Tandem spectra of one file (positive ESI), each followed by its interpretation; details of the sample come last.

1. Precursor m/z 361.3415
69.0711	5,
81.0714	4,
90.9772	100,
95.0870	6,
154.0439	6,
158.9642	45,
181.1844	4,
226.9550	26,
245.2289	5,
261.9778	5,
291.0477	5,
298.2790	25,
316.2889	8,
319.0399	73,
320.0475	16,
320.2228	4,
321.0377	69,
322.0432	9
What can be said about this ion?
Fragments with one fitting formula: 95.0870 C7H11+, 69.0711 C5H9+. Retention time: 687 s.

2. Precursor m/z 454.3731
89.0603	100 <C4H9O2+>,
130.0860	4,
133.0878	44 <C6H13O3+>,
135.9574	4,
169.0363	6 <C4H9O7+>,
177.1758	4,
184.9361	4,
239.1272	9,
239.1491	92 <C10H23O6+>,
239.8394	5,
240.1562	9,
261.0977	5,
387.3347	4,
413.2680	14,
416.1043	5,
432.7267	4
Annotation?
C23H52NO7+; most likely C23H48O7 as [M+NH4]+. No structure assigned. Retention time: 688 s.

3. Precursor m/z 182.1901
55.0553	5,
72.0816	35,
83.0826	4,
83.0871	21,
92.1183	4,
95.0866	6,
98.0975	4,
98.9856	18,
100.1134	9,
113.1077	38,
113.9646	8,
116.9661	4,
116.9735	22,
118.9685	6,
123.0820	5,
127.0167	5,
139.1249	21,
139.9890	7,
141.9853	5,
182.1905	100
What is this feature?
Ion formula C12H24N+; adduct and structure open. Retention time: 688 s.

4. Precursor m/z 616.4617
55.0554	5 <C4H7+>,
59.0500	100 <C3H7O+>,
89.0603	64 <C4H9O2+>,
92.1163	13,
93.9410	6,
116.1271	6,
117.0926	27 <C6H13O2+>,
132.1354	6,
133.0870	21 <C6H13O3+>,
415.2605	11,
450.7203	7
Identity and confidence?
Tentatively PPG (10), CC(O)COC(C)COC(C)COC(C)COC(C)COC(C)COC(C)COC(C)COC(C)COC(C)CO (C30H62O11, [M+NH4]+). Retention time: 689 s.
Structure candidates for C30H62O11 [M+NH4]+, most likely first: PPG (10), CC(O)COC(C)COC(C)COC(C)COC(C)COC(C)COC(C)COC(C)COC(C)COC(C)CO 0.58; none of these 0.42

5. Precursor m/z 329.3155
92.1187	9,
98.9794	5,
98.9847	26,
268.2633	100 <C17H34NO+ (loss of C2H7NO)>,
269.2715	19,
293.2140	4,
327.2493	20,
329.3171	19 <precursor>
What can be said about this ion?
Tentatively N,N-dimethyl-3-(tetradecanoylamino)propan-1-amine oxide, CCCCCCCCCCCCCC(=O)NCCC[N+](C)(C)[O-] or a related isomer (C19H40N2O2, [M+H]+). Likely class: Fatty Acyls. Retention time: 691 s.
Structure candidates for C19H40N2O2 [M+H]+, most likely first: N,N-dimethyl-3-(tetradecanoylamino)propan-1-amine oxide, CCCCCCCCCCCCCC(=O)NCCC[N+](C)(C)[O-] 0.54; none of these 0.46

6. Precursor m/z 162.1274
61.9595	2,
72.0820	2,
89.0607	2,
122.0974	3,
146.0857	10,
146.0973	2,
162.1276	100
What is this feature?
Ion formula probably C11H16N+. This scan alone may not settle the call. Retention time: 691 s.

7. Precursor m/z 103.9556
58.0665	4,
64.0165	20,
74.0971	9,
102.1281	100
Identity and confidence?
Not annotated. Retention time: 691 s.

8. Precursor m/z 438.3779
85.0662	7 <C5H9O+>,
89.0603	100,
95.0866	10 <C7H11+>,
99.0819	8 <C6H11O+>,
102.1382	7,
114.8747	8,
133.0879	34,
151.0981	13 <C6H15O4+>,
166.0757	6,
183.1770	35,
195.1251	34 <C8H19O5+>,
239.1486	66 <C10H23O6+>,
249.0939	7,
283.8288	8
What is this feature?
C23H52NO6+; most likely C23H48O6 as [M+NH4]+. No structure assigned. Retention time: 692 s.
Structure candidates for C23H48O6 [M+NH4]+, most likely first: 2-[2-[2-[2-(2-tridecoxyethoxy)ethoxy]ethoxy]ethoxy]ethanol, CCCCCCCCCCCCCOCCOCCOCCOCCOCCO 0.13; CCCCCCCCCCCC(C)OCCOCCOCCOCCOCCO (in silico) 0.08; CCCCCCCC(CCCCC)OCCOCCOCCOCCOCCO 0.03; none of these 0.76

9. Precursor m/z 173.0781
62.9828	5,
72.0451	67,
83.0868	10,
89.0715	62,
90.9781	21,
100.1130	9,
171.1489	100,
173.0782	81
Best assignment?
Ion formula probably C6H14NaO4+. This ion alone may not settle the call. Much of the strong signal is not assigned to this ion. Retention time: 692 s.

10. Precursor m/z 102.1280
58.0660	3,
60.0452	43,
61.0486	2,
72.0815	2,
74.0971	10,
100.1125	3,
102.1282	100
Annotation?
C6H16N+; most likely C6H15N as [M+H]+. No structure assigned. Retention time: 692 s.

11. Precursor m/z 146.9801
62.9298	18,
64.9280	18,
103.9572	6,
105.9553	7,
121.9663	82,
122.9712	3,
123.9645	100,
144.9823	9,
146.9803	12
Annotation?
Reads as inorganic or metal-containing ion. Retention time: 693 s.

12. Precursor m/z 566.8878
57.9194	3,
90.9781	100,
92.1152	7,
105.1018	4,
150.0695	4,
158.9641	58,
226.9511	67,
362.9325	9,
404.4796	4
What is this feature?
Reads as inorganic or metal-containing ion. Retention time: 694 s.

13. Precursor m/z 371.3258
268.2371	5,
268.2634	100 <C17H34NO+>,
269.2668	23,
332.2204	7
What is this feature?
Ion formula probably C21H43N2O3+. Retention time: 694 s.

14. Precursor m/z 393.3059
69.0712	11 <C5H9+>,
89.0603	100,
92.1154	9,
95.0867	13 <C7H11+>,
97.1023	11 <C7H13+>,
109.1026	10 <C8H13+>,
126.0538	17 <C4H9NNaO2+>,
133.0876	38,
149.0235	70,
150.0278	10,
151.0982	34,
183.1622	8,
183.1772	42,
195.1230	86,
197.1882	9,
197.2041	42,
268.2663	22 <C17H34NO+>,
290.2497	15 <C19H32NO+>,
311.1321	9,
335.3072	28,
377.3592	31,
393.3079	97 <precursor>
What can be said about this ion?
Ion formula probably C21H42N2NaO3+. Retention time: 694 s.
Structure candidates for C21H42N2O3 [M+Na]+, most likely first: Myristamidopropyl betaine, CCCCCCCCCCCCCC(=O)NCCC[N+](C)(C)CC(=O)[O-] 0.18; none of these 0.82

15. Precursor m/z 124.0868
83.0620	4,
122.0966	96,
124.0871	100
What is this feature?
Ion formula probably C6H10N3+. Retention time: 695 s.

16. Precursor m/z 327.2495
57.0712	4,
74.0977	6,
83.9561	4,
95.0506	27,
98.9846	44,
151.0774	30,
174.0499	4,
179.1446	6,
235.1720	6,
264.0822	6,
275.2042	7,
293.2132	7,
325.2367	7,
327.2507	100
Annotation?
Fragments with one fitting formula: 95.0506 C6H7O+, 74.0977 C4H12N+, 57.0712 C4H9+. Retention time: 696 s.

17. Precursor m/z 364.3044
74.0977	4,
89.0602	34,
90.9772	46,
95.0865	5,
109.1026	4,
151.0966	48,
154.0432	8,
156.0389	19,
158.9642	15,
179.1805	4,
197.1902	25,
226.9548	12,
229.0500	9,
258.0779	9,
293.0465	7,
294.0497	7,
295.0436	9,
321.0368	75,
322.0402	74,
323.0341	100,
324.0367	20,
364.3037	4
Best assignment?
Ion formula probably C19H42NO5+. This scan alone may not settle the call. Much of the strong signal is not assigned to this ion. Retention time: 697 s.

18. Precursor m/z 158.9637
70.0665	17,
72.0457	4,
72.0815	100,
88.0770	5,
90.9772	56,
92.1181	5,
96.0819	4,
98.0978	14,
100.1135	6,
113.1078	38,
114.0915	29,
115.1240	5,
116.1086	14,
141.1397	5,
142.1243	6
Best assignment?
Unknown. Retention time: 699 s.

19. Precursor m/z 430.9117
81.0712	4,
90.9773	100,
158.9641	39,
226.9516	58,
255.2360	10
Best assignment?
Reads as inorganic or metal-containing ion. Retention time: 699 s.

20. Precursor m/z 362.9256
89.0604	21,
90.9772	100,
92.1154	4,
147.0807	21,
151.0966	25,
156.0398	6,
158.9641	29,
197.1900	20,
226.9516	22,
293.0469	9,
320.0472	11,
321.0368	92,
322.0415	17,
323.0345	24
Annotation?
Likely salt cluster ion: C5H5O10Na6+. This scan alone may not settle the call. Retention time: 700 s.

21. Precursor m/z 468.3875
75.9694	3,
89.0603	100,
90.9774	27,
127.1130	4,
129.9877	54,
133.0860	52,
143.8687	3,
158.9657	13,
177.1140	4,
197.9766	5,
223.7541	3,
226.9524	8,
239.1269	5,
239.1486	73 <C10H23O6+>,
240.1545	12,
240.2050	4,
265.9626	34,
283.1781	7 <C12H27O7+>,
288.1293	3,
319.6695	3,
451.3721	4
Identity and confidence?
Tentatively Hexaethylene glycol monododecyl ether, CCCCCCCCCCCCOCCOCCOCCOCCOCCOCCO or a related isomer (C24H50O7, [M+NH4]+). This scan alone may not settle the call. Retention time: 700 s.
Structure candidates for C24H50O7 [M+NH4]+, most likely first: OCCCCCCCCCCCCCCOCCOCCOCCOCCOCCO (in silico) 0.07; CCCCCCCCCCCCC(O)COCCOCCOCCOCCOCCO 0.05; Hexaethylene glycol monododecyl ether, CCCCCCCCCCCCOCCOCCOCCOCCOCCOCCO 0.03; none of these 0.85

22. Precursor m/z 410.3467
55.0555	6 <C4H7+>,
57.0711	6 <C4H9+>,
65.9307	4,
69.0713	20 <C5H9+>,
71.0868	6 <C5H11+>,
81.0710	4 <C6H9+>,
83.0865	5 <C6H11+>,
89.0603	69,
92.1156	11,
94.0732	4,
95.0873	7 <C7H11+>,
97.1025	5 <C7H13+>,
133.0863	36,
151.0981	8 <C6H15O4+>,
195.1227	100 <C8H19O5+>,
195.9668	5,
196.1295	6,
197.1920	11 <C13H25O+>,
341.9523	5
Which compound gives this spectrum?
C21H48NO6+; most likely C21H44O6 as [M+NH4]+. No structure assigned. Retention time: 701 s.

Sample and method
Source given for the study: Law enforcement seizures, Powder
Sample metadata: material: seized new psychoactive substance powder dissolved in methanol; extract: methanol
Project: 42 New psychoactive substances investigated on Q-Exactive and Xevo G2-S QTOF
